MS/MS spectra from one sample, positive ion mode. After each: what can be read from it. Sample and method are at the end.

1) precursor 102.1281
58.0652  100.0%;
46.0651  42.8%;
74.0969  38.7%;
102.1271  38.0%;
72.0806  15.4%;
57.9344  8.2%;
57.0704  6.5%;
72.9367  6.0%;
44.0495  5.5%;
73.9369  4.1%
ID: [M+H]+ of C6H15N, probably Triethylamine, CCN(CC)CC. Likely class: Organonitrogen compounds.
Ranked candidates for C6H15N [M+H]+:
- Triethylamine, CCN(CC)CC (80%)
- not listed (20%)
Peak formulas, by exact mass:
- m/z 102.1271 C6H16N+ (precursor)
- m/z 74.0969 C4H12N+ (loss of C2H4)
- m/z 72.0806 C4H10N+ (loss of C2H6)
- m/z 58.0652 C3H8N+ (loss of C3H8)
- m/z 57.0704 C4H9+ (loss of C2H7N)
- m/z 46.0651 C2H8N+ (loss of C4H8)
- m/z 44.0495 C2H6N+ (loss of C4H10)

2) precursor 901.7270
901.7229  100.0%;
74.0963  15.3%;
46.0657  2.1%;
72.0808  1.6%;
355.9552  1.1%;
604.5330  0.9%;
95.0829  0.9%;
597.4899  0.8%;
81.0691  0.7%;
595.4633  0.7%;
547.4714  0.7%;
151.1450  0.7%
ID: Ion formula probably C57H98NaO6+. This spectrum alone may not be enough to confirm it.

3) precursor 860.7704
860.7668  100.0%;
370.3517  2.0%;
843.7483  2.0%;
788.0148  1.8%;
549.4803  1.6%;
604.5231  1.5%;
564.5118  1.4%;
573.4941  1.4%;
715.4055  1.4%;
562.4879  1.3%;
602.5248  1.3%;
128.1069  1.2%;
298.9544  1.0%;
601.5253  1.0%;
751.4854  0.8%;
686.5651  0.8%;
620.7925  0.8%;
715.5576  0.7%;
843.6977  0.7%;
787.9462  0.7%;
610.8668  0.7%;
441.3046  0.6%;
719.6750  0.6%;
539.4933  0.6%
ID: Ion formula probably C54H102NO6+. A better scan would help confirm this.

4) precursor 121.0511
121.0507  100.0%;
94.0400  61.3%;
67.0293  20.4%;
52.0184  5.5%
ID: [M+H]+ of C5H4N4, probably Purine, c1ncc2nc[nH]c2n1.
Ranked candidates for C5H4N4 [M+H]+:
- Purine, c1ncc2nc[nH]c2n1 (86%)
- not listed (14%)
Peak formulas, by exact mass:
- m/z 121.0507 C5H5N4+ (precursor)
- m/z 94.0400 C4H4N3+ (loss of HCN)
- m/z 67.0293 C3H3N2+ (loss of C2H2N2)
- m/z 52.0184 C3H2N+ (loss of C2H3N3)

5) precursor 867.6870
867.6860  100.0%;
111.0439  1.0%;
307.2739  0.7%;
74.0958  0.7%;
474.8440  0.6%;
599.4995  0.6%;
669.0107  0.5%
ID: Composition C53H96KO6+; not identified further. Another ion of the same compound would help confirm this.

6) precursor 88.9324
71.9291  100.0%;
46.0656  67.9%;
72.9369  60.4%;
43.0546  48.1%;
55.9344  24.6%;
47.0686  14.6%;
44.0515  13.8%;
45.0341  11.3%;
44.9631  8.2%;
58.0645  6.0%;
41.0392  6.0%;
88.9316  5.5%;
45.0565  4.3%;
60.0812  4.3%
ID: Likely iron adduct ion: FeHO2+.

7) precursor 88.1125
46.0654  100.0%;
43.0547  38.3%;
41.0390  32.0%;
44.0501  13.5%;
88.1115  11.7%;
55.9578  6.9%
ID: Ion C5H14N+, likely [M+H]+ of C5H13N; structure open. Likely class: Organonitrogen compounds.
Ranked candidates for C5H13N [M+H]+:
- N-ethylpropan-1-amine, CCCNCC (16%)
- N,N-dimethylpropan-1-amine, CCCN(C)C (8%)
- N-ethylpropan-2-amine, CCNC(C)C (4%)
- methanidyl-methyl-propan-2-ylazanium, [CH2-][NH+](C)C(C)C (3%)
- not listed (69%)
Peak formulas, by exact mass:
- m/z 88.1115 C5H14N+ (precursor)
- m/z 46.0654 C2H8N+ (loss of C3H6)
- m/z 44.0501 C2H6N+ (loss of C3H8)
- m/z 43.0547 C3H7+ (loss of C2H7N)
- m/z 41.0390 C3H5+ (loss of C2H9N)

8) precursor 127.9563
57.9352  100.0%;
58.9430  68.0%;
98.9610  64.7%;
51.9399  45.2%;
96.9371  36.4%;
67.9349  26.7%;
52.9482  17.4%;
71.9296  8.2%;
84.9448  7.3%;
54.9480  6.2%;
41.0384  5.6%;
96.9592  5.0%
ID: Reads as inorganic or metal-containing ion.

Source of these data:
Organism or sample type: Homo sapiens
Mass spectrometer: 6545 Q-TOF LC/MS
Dose: 20 uL injection
Dataset: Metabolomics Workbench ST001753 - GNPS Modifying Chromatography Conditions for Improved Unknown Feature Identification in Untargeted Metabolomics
Keywords: GNPS
Repository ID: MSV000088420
